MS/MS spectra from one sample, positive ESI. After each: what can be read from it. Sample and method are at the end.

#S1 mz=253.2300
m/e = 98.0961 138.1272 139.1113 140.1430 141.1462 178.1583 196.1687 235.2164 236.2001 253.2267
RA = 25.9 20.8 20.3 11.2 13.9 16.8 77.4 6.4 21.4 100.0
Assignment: No formula scored well. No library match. Retention time: 1368 s.

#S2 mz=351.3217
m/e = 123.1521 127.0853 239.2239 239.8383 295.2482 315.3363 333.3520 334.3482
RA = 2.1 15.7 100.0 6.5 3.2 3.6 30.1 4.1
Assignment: Best ion formula, uncertain: C19H39N6+. A better scan would help confirm this. Retention time: 1396 s.

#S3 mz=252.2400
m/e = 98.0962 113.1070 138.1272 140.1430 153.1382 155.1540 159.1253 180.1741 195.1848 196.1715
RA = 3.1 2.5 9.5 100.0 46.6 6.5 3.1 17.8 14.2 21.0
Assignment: Likely formula C15H29N3 ([M+H]+, ion C15H30N3+). Retention time: 1472 s.
Peaks: 138.1272 = C9H16N+ (C6H14N2 lost) | 140.1430 = C9H18N+ (C6H12N2 lost) | 153.1382 = C9H17N2+ (C6H13N lost) | 155.1540 = C9H19N2+ (C6H11N lost) | 180.1741 = C12H22N+ (C3H8N2 lost) | 195.1848 = C12H23N2+ (C3H7N lost)

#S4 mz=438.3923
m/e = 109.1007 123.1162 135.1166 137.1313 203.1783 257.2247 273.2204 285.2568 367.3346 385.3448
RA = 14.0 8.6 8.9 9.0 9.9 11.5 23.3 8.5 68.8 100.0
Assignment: Likely formula C27H48O3 ([M+NH4]+, ion C27H52NO3+). Likely class: Steroids and steroid derivatives. Retention time: 1269 s.
Peaks: 109.1007 = C8H13+ | 123.1162 = C9H15+ | 135.1166 = C10H15+ | 137.1313 = C10H17+ | 203.1783 = C15H23+ | 367.3346 = C27H43+ (H9NO3 lost) | 385.3448 = C27H45O+ (2 H2O + NH3 lost)
Candidates for C27H48O3 [M+NH4]+, with the chance of each: Cholestane-3,5,6-triol, CC(C)CCCC(C)C1CCC2C3CC(O)C4(O)CC(O)CCC4(C)C3CCC12C, p=7% | 5beta-Cholestane-3beta,7alpha,25-triol, CC(CCCC(C)(C)O)C1CCC2C3C(O)CC4CC(O)CCC4(C)C3CCC12C, p=4% | 5beta-cholestane-3alpha,7alpha,12alpha-triol, CC(C)CCCC(C)C1CCC2C3C(O)CC4CC(O)CCC4(C)C3CC(O)C12C, p=4% | none of these, p=85%

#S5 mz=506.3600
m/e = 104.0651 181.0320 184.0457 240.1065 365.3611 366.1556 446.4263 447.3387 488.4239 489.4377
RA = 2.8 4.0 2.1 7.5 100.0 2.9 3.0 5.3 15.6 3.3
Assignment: Ion formula C26H53NO6P+; adduct and structure open. A better scan would help confirm this. Retention time: 1349 s.

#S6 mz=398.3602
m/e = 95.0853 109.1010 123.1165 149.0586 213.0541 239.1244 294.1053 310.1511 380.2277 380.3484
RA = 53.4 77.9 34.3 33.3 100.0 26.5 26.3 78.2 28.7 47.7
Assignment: Best ion formula, uncertain: C24H48NO3+. Retention time: 1291 s.

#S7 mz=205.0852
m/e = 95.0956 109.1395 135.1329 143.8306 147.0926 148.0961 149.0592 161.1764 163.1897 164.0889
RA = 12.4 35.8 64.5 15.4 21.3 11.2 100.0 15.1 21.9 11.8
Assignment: Best ion formula, uncertain: C12H13O3+. Much of the strong signal is not assigned to this ion. Retention time: 1472 s.

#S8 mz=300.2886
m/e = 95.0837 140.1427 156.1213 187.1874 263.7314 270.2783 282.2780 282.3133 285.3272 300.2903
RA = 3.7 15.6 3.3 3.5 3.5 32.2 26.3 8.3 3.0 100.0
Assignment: Ion formula C18H38NO2+; adduct and structure open. A better scan would help confirm this. Retention time: 1480 s.
Peaks: 140.1427 = C9H18N+ (C9H20O2 lost) | 270.2783 = C17H36NO+ (CH2O lost) | 282.2780 = C18H36NO+ (H2O lost) | 300.2903 = C18H38NO2+ precursor

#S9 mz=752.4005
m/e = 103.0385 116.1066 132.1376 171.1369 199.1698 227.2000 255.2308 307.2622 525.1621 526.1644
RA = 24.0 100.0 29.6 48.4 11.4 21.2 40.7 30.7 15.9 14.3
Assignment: By mass alone: 132.1376 C7H18NO+, 103.0385 C4H7O3+. No formula scored well. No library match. Retention time: 1461 s.

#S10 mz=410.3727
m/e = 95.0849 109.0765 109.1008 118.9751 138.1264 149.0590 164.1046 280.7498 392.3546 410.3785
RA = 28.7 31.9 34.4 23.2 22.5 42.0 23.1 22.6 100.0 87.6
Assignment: By mass alone: 138.1264 C9H16N+, 109.1008 C8H13+, 109.0765 C6H9N2+, 95.0849 C7H11+. No formula scored well. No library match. Retention time: 1324 s.

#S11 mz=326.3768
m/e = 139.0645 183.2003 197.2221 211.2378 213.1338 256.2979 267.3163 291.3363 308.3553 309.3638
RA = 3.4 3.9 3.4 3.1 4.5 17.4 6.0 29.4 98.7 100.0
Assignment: Best ion formula, uncertain: C22H48N+. Much of the strong signal is not assigned to this ion. Retention time: 1282 s.

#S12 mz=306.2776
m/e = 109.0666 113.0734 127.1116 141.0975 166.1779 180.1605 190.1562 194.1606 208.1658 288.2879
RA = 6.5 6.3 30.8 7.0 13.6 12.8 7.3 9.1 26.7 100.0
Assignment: Best ion formula, uncertain: C20H36NO+. Much of the strong signal is not assigned to this ion. Retention time: 1336 s.

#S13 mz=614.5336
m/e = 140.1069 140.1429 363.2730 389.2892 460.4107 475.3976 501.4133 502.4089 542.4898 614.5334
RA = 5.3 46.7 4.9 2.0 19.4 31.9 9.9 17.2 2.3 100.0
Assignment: Formula candidates: C36H72NO6+ (score 0.78, explains 91%). Under C36H72NO6+: peaks explained: 542.4898 C36H64NO2+, 502.4089 C28H56NO6+, 501.4133 C29H57O6+, 475.3976 C27H55O6+, 389.2892 C21H41O6+, 363.2730 C19H39O6+. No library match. Retention time: 1355 s.

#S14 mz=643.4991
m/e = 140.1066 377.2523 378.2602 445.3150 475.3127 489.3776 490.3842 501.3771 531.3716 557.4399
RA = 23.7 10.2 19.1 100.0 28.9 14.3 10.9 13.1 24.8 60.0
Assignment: No formula scored well. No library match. Retention time: 1424 s.

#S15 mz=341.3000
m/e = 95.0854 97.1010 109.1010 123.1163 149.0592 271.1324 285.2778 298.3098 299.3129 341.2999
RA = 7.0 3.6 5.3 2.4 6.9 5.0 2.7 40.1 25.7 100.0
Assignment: By mass alone: 123.1163 C9H15+, 109.1010 C8H13+, 97.1010 C7H13+, 95.0854 C7H11+. No formula scored well. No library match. Retention time: 1273 s.

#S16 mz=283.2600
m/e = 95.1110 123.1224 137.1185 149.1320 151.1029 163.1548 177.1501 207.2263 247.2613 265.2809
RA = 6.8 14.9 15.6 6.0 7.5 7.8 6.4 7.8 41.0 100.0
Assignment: Ion formula C18H35O2+; adduct and structure open. A better scan would help confirm this. Much of the strong signal is not assigned to this ion. Retention time: 1308 s.

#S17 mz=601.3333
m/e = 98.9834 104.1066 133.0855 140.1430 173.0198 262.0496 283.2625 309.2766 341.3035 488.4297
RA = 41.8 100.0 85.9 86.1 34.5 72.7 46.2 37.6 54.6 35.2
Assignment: Best ion formula, uncertain: C27H54O12P+. This ion alone may not settle the call. Retention time: 1267 s.

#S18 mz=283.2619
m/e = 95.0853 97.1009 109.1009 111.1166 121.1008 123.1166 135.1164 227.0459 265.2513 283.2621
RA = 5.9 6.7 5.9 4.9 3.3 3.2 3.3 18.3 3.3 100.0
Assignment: Likely formula C18H34O2 ([M+H]+, ion C18H35O2+). Retention time: 1465 s.
Peaks: 95.0853 = C7H11+ (C11H24O2 lost) | 97.1009 = C7H13+ (C11H22O2 lost) | 109.1009 = C8H13+ (C10H22O2 lost) | 111.1166 = C8H15+ (C10H20O2 lost) | 121.1008 = C9H13+ (C9H22O2 lost) | 123.1166 = C9H15+ (C9H20O2 lost) | 135.1164 = C10H15+ (C8H20O2 lost) | 265.2513 = C18H33O+ (H2O lost) | 283.2621 = C18H35O2+ precursor

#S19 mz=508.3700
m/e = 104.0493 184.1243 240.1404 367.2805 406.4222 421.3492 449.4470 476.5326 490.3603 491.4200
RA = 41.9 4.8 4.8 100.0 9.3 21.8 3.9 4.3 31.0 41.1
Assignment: Losses from the precursor: H2O to 490.3603. By mass alone: 104.0493 C7H6N+. No formula scored well. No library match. Retention time: 1381 s.

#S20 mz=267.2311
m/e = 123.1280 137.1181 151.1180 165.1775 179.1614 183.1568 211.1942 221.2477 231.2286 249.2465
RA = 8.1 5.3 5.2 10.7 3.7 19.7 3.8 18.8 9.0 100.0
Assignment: Ion formula C17H31O2+; adduct and structure open. A better scan would help confirm this. Much of the strong signal is not assigned to this ion. Retention time: 1260 s.

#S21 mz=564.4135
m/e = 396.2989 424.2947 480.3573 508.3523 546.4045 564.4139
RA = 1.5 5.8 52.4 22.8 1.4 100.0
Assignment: Best ion formula, uncertain: C35H54N3O3+. Retention time: 1475 s.
Peaks: 424.2947 = C26H38N3O2+ (C9H16O lost) | 480.3573 = C30H46N3O2+ (C5H8O lost) | 508.3523 = C31H46N3O3+ (C4H8 lost) | 564.4139 = C35H54N3O3+ precursor

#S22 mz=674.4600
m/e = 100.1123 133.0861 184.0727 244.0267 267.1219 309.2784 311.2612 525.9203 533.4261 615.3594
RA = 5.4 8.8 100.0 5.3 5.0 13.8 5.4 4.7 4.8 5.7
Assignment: By mass alone: 133.0861 C6H13O3+, 100.1123 C6H14N+. No formula scored well. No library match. Retention time: 1435 s.

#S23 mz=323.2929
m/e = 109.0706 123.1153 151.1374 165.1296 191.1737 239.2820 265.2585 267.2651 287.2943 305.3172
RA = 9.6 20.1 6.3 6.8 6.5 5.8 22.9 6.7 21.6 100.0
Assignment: Ion formula C21H39O2+; adduct and structure open. A better scan would help confirm this. Much of the strong signal is not assigned to this ion. Retention time: 1328 s.

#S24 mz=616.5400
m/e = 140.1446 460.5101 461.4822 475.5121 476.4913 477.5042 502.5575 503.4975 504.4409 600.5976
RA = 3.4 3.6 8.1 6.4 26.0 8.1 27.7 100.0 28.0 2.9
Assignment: Reads as inorganic or metal-containing ion. A better scan would help confirm this. Retention time: 1266 s.

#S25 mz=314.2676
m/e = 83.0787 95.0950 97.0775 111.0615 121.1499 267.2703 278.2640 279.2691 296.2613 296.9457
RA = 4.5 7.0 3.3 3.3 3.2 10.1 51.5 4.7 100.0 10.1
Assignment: Best ion formula, uncertain: C18H36NO3+. Retention time: 1422 s.

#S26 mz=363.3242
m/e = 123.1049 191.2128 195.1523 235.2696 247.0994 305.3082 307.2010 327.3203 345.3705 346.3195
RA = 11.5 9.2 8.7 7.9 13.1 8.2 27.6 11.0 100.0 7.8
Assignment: Best ion formula, uncertain: C24H43O2+. A better scan would help confirm this. Much of the strong signal is not assigned to this ion. Retention time: 1308 s.

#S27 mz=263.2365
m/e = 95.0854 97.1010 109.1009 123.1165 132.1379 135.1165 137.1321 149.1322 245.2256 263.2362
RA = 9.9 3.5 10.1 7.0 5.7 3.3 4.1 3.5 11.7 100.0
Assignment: Best ion formula, uncertain: C18H31O+. A better scan would help confirm this. Retention time: 1385 s.
Peaks: 95.0854 = C7H11+ (C11H20O lost) | 97.1010 = C7H13+ (C11H18O lost) | 109.1009 = C8H13+ (C10H18O lost) | 123.1165 = C9H15+ (C9H16O lost) | 135.1165 = C10H15+ (C8H16O lost) | 137.1321 = C10H17+ (C8H14O lost) | 149.1322 = C11H17+ (C7H14O lost) | 245.2256 = C18H29+ (H2O lost) | 263.2362 = C18H31O+ precursor

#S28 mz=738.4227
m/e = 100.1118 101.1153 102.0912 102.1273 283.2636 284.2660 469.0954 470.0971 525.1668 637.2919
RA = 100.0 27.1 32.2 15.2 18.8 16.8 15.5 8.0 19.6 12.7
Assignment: By mass alone: 102.1273 C6H16N+, 102.0912 C5H12NO+, 100.1118 C6H14N+. Formula candidates: C35H64NO15+ (score 0.25, explains 55%). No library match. Retention time: 1450 s.

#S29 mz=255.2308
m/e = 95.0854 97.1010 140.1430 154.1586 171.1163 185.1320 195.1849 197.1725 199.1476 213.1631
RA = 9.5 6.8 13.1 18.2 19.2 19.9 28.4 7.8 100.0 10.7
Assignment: By mass alone: 97.1010 C7H13+, 95.0854 C7H11+. No formula scored well. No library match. Retention time: 1341 s.

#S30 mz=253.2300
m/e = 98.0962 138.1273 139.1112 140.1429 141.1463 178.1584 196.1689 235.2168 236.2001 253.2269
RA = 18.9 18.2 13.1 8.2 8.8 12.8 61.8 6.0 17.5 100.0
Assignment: No formula scored well. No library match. Retention time: 1286 s.

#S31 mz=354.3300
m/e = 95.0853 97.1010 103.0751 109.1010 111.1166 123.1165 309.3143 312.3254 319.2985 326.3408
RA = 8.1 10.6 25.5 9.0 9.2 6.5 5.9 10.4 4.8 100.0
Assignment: By mass alone: 123.1165 C9H15+, 111.1166 C8H15+, 109.1010 C8H13+, 103.0751 C5H11O2+, 97.1010 C7H13+, 95.0853 C7H11+. No formula scored well. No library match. Retention time: 1483 s.

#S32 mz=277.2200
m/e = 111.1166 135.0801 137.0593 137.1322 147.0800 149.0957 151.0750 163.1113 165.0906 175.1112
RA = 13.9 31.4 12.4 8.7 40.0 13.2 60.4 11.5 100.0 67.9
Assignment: No formula scored well. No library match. Retention time: 1421 s.

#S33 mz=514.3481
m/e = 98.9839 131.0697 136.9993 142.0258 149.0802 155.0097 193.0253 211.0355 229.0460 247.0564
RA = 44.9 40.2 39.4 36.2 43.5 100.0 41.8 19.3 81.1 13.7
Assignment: Best ion formula, uncertain: C24H53NO8P+. Retention time: 1392 s.
Peaks: 98.9839 = H4O4P+ | 131.0697 = C6H11O3+ | 136.9993 = C3H6O4P+ | 149.0802 = C6H13O4+ | 155.0097 = C3H8O5P+ | 193.0253 = C6H10O5P+ | 211.0355 = C6H12O6P+ | 229.0460 = C6H14O7P+ | 247.0564 = C6H16O8P+

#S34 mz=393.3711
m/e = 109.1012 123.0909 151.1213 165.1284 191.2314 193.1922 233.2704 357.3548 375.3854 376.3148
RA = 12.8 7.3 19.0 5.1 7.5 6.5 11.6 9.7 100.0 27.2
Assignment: By mass alone: 123.0909 C7H11N2+, 109.1012 C8H13+. No formula scored well. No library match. Retention time: 1422 s.

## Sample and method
Sample origin: Homo sapiens
MS platform: LTQ Orbitrap Velos
Study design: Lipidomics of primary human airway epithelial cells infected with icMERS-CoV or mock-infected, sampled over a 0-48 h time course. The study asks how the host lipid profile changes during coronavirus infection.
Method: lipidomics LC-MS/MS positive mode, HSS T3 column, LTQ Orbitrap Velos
Material: primary human airway epithelial cells
Time: 24 h
Treatment: icMERS-CoV infection
Project: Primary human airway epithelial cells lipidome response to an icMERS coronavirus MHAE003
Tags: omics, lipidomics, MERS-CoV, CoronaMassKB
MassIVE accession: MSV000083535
